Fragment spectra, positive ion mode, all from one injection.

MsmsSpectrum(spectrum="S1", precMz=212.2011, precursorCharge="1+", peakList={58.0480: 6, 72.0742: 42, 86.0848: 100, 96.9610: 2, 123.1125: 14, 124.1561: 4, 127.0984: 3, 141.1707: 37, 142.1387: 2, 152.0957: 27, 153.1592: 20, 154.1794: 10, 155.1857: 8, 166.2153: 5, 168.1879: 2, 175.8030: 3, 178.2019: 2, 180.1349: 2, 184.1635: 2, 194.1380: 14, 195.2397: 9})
Ion formula probably C13H26NO+. Some main peaks are unassigned, so the spectrum may be mixed. Elutes at 29.3 min.

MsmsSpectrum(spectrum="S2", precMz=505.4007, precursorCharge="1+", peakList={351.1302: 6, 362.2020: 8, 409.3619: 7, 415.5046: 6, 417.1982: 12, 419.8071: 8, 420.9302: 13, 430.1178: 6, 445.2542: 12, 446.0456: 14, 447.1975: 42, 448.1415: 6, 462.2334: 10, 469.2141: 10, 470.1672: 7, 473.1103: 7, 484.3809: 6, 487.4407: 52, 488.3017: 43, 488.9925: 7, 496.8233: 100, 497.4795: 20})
Ion formula probably C30H53N2O4+. This scan alone may not settle the call. Some main peaks are unassigned, so the spectrum may be mixed. Elutes at 29.4 min.

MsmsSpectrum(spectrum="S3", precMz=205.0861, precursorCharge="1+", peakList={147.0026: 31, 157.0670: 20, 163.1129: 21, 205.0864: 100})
Ion formula probably C12H13O3+. This scan alone may not settle the call. Elutes at 29.4 min.

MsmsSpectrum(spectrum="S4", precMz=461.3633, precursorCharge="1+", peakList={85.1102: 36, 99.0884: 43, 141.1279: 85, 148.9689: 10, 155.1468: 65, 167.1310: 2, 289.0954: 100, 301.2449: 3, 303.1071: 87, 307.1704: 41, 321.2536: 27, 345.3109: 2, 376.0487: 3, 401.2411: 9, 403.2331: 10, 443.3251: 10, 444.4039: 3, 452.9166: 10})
Ion formula probably C29H49O4+. This ion alone may not settle the call. Some main peaks are unassigned, so the spectrum may be mixed. Elutes at 29.5 min.

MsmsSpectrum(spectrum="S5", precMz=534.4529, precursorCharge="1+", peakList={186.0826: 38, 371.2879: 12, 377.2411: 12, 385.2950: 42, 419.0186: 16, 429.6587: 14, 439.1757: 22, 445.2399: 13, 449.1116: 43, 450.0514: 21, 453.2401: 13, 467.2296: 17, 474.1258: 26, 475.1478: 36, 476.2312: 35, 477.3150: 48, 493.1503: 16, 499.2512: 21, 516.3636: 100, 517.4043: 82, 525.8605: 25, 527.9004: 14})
Ion formula probably C33H60NO4+. This scan alone may not settle the call. Elutes at 29.6 min.

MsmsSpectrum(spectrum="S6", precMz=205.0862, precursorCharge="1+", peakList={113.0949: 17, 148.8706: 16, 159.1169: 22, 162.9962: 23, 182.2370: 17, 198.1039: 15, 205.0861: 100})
The ion is C12H13O3+. This scan alone may not settle the call. Elutes at 29.6 min.

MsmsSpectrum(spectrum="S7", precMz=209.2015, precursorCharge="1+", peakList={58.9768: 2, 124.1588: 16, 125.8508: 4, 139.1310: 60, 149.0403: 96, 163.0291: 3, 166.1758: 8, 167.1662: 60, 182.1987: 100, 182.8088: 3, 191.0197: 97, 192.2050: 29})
Ion formula probably C13H25N2+. This scan alone may not settle the call. Some main peaks are unassigned, so the spectrum may be mixed. Elutes at 29.6 min.

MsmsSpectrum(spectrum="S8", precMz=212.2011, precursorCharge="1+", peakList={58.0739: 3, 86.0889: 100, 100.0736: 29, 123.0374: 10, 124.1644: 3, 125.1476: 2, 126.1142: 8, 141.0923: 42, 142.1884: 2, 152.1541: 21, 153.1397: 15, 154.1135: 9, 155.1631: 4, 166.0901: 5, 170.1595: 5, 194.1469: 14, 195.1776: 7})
Ion formula probably C13H26NO+. Some main peaks are unassigned, so the spectrum may be mixed. Elutes at 29.7 min.

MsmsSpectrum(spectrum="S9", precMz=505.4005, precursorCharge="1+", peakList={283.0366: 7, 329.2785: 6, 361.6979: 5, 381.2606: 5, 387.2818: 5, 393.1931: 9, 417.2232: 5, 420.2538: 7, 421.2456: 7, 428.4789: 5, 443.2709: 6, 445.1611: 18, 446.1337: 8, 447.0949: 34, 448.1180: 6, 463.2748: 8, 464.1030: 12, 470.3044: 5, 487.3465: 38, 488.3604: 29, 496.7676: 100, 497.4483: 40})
Ion formula probably C30H53N2O4+. This scan alone may not settle the call. Some main peaks are unassigned, so the spectrum may be mixed. Elutes at 29.7 min.

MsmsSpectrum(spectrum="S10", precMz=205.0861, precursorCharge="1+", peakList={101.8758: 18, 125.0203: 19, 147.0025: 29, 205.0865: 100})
Ion formula probably C12H13O3+. This scan alone may not settle the call. Elutes at 29.8 min.

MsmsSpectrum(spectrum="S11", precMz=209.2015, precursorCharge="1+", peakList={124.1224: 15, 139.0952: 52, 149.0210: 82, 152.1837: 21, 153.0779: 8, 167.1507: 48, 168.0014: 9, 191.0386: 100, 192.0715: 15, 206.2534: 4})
The ion is C13H25N2+. This scan alone may not settle the call. Some main peaks are unassigned, so the spectrum may be mixed. Elutes at 29.8 min.

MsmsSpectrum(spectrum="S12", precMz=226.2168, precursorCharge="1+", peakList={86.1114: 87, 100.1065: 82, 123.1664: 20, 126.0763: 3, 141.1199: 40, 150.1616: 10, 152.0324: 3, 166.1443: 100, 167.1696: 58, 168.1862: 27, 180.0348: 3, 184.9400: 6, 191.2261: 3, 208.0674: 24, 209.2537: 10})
Ion formula probably C14H28NO+. This scan alone may not settle the call. Some main peaks are unassigned, so the spectrum may be mixed. Elutes at 29.9 min.

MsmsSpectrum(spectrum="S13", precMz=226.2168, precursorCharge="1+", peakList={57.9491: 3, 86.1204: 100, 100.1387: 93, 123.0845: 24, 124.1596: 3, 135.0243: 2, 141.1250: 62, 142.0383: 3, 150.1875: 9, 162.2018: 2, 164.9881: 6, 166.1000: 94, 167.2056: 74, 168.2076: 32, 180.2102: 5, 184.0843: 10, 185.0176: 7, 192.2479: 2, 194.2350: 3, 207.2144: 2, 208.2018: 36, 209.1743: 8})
Ion formula probably C14H28NO+. This scan alone may not settle the call. Some main peaks are unassigned, so the spectrum may be mixed. Elutes at 30.1 min.

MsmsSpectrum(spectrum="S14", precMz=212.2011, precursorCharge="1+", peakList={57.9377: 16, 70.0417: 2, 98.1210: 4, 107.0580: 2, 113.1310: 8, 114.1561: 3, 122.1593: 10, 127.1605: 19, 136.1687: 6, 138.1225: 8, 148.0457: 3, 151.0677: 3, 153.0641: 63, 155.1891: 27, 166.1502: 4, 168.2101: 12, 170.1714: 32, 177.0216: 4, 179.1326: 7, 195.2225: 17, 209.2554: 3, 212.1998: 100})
Ion formula probably C13H26NO+. Elutes at 30.1 min.

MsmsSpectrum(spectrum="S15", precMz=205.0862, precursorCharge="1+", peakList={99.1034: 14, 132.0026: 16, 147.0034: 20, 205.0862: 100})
Ion formula probably C12H13O3+. Elutes at 30.2 min.

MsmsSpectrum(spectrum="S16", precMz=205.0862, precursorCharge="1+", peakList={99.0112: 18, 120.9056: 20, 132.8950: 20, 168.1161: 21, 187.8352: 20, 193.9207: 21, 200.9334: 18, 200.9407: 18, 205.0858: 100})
Ion formula probably C12H13O3+. This scan alone may not settle the call. Elutes at 30.4 min.

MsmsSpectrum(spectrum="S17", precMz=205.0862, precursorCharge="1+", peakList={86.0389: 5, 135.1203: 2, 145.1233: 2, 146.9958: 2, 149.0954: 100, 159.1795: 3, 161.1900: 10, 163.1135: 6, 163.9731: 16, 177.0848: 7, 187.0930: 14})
Ion formula probably C12H13O3+. This scan alone may not settle the call. Estimated probability 0.72. Elutes at 30.4 min.
Annotated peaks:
- 149.0954 = C10H13O+

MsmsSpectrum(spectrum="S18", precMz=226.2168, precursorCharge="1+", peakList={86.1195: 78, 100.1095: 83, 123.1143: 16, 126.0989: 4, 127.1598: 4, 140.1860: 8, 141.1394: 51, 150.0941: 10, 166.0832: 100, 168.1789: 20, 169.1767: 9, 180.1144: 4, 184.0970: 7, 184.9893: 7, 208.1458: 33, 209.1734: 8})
Ion formula probably C14H28NO+. This scan alone may not settle the call. Some main peaks are unassigned, so the spectrum may be mixed. Elutes at 30.4 min.

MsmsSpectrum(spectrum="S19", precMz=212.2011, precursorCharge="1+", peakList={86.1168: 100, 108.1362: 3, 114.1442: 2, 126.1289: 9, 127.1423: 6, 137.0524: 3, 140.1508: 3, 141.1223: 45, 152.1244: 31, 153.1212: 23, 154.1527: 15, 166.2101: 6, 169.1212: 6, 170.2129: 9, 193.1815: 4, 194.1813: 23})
Ion formula probably C13H26NO+. Some main peaks are unassigned, so the spectrum may be mixed. Elutes at 30.5 min.

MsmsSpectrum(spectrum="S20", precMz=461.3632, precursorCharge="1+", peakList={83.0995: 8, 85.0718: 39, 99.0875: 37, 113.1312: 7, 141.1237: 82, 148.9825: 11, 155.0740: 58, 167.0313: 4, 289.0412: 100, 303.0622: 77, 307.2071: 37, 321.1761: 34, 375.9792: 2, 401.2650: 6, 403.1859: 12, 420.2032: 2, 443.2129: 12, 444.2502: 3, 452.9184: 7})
Ion formula probably C29H49O4+. This ion alone may not settle the call. Some main peaks are unassigned, so the spectrum may be mixed. Elutes at 30.5 min.

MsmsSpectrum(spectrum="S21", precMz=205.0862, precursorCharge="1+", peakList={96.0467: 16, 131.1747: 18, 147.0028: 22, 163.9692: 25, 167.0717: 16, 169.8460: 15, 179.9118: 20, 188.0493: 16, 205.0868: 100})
Ion formula probably C12H13O3+. This scan alone may not settle the call. Elutes at 30.6 min.

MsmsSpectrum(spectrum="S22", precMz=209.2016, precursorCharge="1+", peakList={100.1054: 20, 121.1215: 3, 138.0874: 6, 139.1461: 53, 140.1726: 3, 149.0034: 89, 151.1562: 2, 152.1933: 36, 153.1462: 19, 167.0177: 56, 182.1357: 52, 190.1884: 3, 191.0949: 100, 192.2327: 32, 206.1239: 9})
Reads as siloxane background ion. This scan alone may not settle the call. Estimated probability 0.93. Elutes at 30.6 min.

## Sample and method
Species: Homo sapiens
Instrument: LTQ Velos ETD
Method: LC-MS/MS lipidomics, positive mode
Material: cerebrospinal fluid
Clinical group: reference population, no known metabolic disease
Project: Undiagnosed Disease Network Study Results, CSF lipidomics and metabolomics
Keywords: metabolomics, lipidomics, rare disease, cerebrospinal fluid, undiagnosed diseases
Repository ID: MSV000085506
